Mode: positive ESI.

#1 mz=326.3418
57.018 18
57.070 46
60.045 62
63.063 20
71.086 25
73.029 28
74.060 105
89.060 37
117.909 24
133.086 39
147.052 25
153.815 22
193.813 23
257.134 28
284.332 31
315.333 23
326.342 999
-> Tentative composition C21H44NO+. The call may need more than this one scan. tR 464 s.

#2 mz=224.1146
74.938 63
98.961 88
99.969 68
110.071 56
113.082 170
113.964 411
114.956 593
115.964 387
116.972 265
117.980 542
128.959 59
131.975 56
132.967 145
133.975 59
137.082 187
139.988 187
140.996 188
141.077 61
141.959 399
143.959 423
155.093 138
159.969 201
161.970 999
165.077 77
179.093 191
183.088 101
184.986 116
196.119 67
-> Losses from the precursor: CH3NO to 179.093. Fragments with one fitting formula: 155.093 C6H11N4O+, 141.077 C5H9N4O+, 137.082 C6H9N4+, 113.082 C4H9N4+, 110.071 C5H8N3+. No confident formula. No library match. tR 465 s.

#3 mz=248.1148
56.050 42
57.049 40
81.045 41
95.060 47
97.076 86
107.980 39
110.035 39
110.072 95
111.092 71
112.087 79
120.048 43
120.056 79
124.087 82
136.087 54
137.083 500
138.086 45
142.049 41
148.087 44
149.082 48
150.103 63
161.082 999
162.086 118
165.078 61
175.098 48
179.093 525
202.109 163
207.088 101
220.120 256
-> Tentative composition C11H14N5O2+. Confidence 0.61. tR 465 s.
Assigned peaks: 56.050 C3H6N+; 81.045 C4H5N2+; 95.060 C5H7N2+; 97.076 C5H9N2+; 110.072 C5H8N3+; 111.092 C6H11N2+; 112.087 C5H10N3+; 120.056 C6H6N3+; 124.087 C6H10N3+; 136.087 C7H10N3+; 137.083 C6H9N4+; 148.087 C8H10N3+; 149.082 C7H9N4+; 150.103 C8H12N3+; 161.082 C8H9N4+; 165.078 C7H9N4O+; 175.098 C9H11N4+; 179.093 C8H11N4O+; 202.109 C10H12N5+; 207.088 C9H11N4O2+; 220.120 C10H14N5O+

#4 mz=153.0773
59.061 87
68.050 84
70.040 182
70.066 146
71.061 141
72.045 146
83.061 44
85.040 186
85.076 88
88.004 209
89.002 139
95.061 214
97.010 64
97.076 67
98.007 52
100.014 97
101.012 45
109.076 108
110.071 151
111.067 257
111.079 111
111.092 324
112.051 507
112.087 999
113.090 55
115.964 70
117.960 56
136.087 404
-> Tentative composition C6H9N4O+. tR 468 s.

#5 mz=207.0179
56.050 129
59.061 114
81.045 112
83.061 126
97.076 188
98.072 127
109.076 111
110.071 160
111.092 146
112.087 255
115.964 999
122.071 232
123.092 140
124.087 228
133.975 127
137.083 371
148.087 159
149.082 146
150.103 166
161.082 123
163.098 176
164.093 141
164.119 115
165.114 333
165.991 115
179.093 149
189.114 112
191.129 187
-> Fragments with one fitting formula: 83.061 C4H7N2+, 81.045 C4H5N2+, 59.061 C2H7N2+, 56.050 C3H6N+. No confident formula. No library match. tR 469 s.

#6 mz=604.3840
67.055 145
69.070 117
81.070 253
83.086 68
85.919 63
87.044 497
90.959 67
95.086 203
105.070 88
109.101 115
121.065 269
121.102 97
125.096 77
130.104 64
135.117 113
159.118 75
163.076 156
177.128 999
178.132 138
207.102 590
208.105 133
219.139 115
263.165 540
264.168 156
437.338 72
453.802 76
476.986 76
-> Likely Cc1cc(CCC(=O)OCCOCCOCCOC(=O)CCc2cc(C)c(O)c(C(C)(C)C)c2)cc(C(C)(C)C)c1O (C34H50O8, [M+NH4]+). Class: Benzene and substituted derivatives. Confidence 0.82. tR 469 s.
Chance of each structure for C34H50O8 [M+NH4]+: Cc1cc(CCC(=O)OCCOCCOCCOC(=O)CCc2cc(C)c(O)c(C(C)(C)C)c2)cc(C(C)(C)C)c1O (0.82); none of these (0.18)
Assigned peaks: 67.055 C5H7+; 69.070 C5H9+; 81.070 C6H9+; 83.086 C6H11+; 87.044 C4H7O2+; 95.086 C7H11+; 105.070 C8H9+; 109.101 C8H13+; 121.065 C8H9O+; 121.102 C9H13+; 125.096 C8H13O+; 135.117 C10H15+; 159.118 C12H15+; 163.076 C10H11O2+; 177.128 C12H17O+; 207.102 C12H15O3+; 219.139 C14H19O2+; 263.165 C16H23O3+

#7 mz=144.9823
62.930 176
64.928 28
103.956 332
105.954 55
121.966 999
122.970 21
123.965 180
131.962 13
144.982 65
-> Reads as inorganic or metal-containing ion. Confidence 0.80. tR 470 s.

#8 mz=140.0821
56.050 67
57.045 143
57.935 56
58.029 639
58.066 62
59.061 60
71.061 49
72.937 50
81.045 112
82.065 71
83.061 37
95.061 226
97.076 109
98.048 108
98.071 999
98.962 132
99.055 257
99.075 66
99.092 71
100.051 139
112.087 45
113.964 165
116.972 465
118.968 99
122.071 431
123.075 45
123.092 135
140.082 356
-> Ion C6H10N3O+, likely [M+H]+ of C6H9N3O; structure open. Confidence 0.85. tR 471 s.
Assigned peaks: 56.050 C3H6N+; 57.045 C2H5N2+; 58.029 C2H4NO+; 58.066 C3H8N+; 59.061 C2H7N2+; 71.061 C3H7N2+; 81.045 C4H5N2+; 82.065 C5H8N+; 95.061 C5H7N2+; 97.076 C5H9N2+; 98.071 C4H8N3+; 99.055 C4H7N2O+; 100.051 C3H6N3O+; 112.087 C5H10N3+; 122.071 C6H8N3+; 140.082 precursor

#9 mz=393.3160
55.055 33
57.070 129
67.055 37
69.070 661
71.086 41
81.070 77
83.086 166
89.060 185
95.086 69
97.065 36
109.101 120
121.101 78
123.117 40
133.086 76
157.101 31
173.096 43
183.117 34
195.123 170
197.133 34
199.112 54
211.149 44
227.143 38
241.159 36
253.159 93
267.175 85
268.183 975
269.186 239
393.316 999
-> Tentatively Ergosta-4,6,8(14),22-tetraen-3-one, CC(C)C(C)C=CC(C)C1CCC2=C3C=CC4=CC(=O)CCC4(C)C3CCC21C (C28H40O, [M+H]+). Confidence 0.66. tR 473 s.
Chance of each structure for C28H40O [M+H]+: Ergosta-4,6,8(14),22-tetraen-3-one, CC(C)C(C)C=CC(C)C1CCC2=C3C=CC4=CC(=O)CCC4(C)C3CCC21C (0.66); none of these (0.34)
Assigned peaks: 57.070 C4H9+; 69.070 C5H9+; 71.086 C5H11+; 81.070 C6H9+; 83.086 C6H11+; 95.086 C7H11+; 109.101 C8H13+; 121.101 C9H13+; 123.117 C9H15+; 173.096 C12H13O+; 199.112 C14H15O+; 211.149 C16H19+; 253.159 C18H21O+; 267.175 C19H23O+; 268.183 C19H24O+•; 393.316 precursor

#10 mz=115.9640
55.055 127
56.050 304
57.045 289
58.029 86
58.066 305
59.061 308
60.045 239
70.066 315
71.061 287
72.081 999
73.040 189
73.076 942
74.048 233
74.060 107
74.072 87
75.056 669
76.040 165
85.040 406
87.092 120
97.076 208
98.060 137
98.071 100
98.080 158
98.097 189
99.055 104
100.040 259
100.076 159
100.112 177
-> No confident formula. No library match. tR 474 s.

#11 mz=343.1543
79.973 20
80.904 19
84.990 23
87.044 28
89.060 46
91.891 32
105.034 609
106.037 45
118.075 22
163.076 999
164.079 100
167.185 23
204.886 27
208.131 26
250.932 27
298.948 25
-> Tentatively Di(propylene glycol) dibenzoate, CC(COCC(C)OC(=O)c1ccccc1)OC(=O)c1ccccc1 (C20H22O5, [M+H]+). Class: Benzene and substituted derivatives. Confidence 0.60. tR 474 s.
Chance of each structure for C20H22O5 [M+H]+: Di(propylene glycol) dibenzoate, CC(COCC(C)OC(=O)c1ccccc1)OC(=O)c1ccccc1 (0.60); 2-(2-benzoyloxypropoxy)propyl benzoate, CC(COC(=O)c1ccccc1)OCC(C)OC(=O)c1ccccc1 (0.11); 3-(3-benzoyloxypropoxy)propyl benzoate, O=C(OCCCOCCCOC(=O)c1ccccc1)c1ccccc1 (0.10); 2-(1-benzoyloxypropan-2-yloxy)propyl benzoate, CC(COC(=O)c1ccccc1)OC(C)COC(=O)c1ccccc1 (0.09); none of these (0.10)
Assigned peaks: 105.034 C7H5O+; 163.076 C10H11O2+

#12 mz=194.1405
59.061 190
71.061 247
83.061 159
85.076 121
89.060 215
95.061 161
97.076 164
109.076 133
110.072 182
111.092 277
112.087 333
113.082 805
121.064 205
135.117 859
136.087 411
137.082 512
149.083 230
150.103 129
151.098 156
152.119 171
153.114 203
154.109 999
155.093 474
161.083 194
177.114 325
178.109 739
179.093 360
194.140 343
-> Tentative composition C9H16N5+. Confidence 0.57. tR 476 s.
Assigned peaks: 59.061 C2H7N2+; 71.061 C3H7N2+; 83.061 C4H7N2+; 85.076 C4H9N2+; 95.061 C5H7N2+; 97.076 C5H9N2+; 109.076 C6H9N2+; 110.072 C5H8N3+; 111.092 C6H11N2+; 112.087 C5H10N3+; 113.082 C4H9N4+; 121.064 C6H7N3+•; 136.087 C7H10N3+; 137.082 C6H9N4+; 149.083 C7H9N4+; 150.103 C8H12N3+; 151.098 C7H11N4+; 152.119 C8H14N3+; 153.114 C7H13N4+; 154.109 C6H12N5+; 178.109 C8H12N5+; 194.140 precursor

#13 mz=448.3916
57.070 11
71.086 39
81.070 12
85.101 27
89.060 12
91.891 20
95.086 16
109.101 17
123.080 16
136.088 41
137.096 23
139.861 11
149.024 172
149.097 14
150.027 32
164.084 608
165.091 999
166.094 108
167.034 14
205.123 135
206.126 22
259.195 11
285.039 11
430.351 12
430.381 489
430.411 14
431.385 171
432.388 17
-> Losses from the precursor: H2O to 430.381. Fragments with one fitting formula: 165.091 C10H13O2+. Formula candidates: C25H55NO3P+ 0.18. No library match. tR 476 s.

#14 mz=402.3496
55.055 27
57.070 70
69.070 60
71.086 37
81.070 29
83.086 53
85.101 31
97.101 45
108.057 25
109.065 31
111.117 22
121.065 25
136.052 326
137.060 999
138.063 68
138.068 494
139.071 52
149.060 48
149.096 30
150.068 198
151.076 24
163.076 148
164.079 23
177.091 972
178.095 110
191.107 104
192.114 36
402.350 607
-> Fragments with one fitting formula: 137.060 C8H9O2+, 83.086 C6H11+, 69.070 C5H9+, 57.070 C4H9+. No confident formula. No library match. tR 478 s.

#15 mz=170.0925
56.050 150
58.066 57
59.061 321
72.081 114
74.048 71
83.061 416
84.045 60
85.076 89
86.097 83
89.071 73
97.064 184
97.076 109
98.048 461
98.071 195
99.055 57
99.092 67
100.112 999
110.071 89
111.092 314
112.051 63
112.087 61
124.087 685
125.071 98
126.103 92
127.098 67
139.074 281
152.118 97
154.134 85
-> Ion C7H12N3O2+, likely [M+H]+ of C7H11N3O2; structure open. Confidence 0.79. tR 478 s.
Assigned peaks: 56.050 C3H6N+; 58.066 C3H8N+; 59.061 C2H7N2+; 72.081 C4H10N+; 83.061 C4H7N2+; 84.045 C4H6NO+; 85.076 C4H9N2+; 86.097 C5H12N+; 89.071 C3H9N2O+; 97.076 C5H9N2+; 98.071 C4H8N3+; 99.055 C4H7N2O+; 99.092 C5H11N2+; 110.071 C5H8N3+; 111.092 C6H11N2+; 112.051 C4H6N3O+; 112.087 C5H10N3+; 124.087 C6H10N3+; 125.071 C6H9N2O+; 126.103 C6H12N3+; 139.074 C6H9N3O+•

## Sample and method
Organism: Mus musculus
Acquired on: Q Exactive
Study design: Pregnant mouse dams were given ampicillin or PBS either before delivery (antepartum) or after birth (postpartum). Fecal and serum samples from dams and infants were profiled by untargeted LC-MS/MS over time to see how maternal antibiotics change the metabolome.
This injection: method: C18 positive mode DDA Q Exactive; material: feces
Project: Maternal Infant Mouse Antibiotics
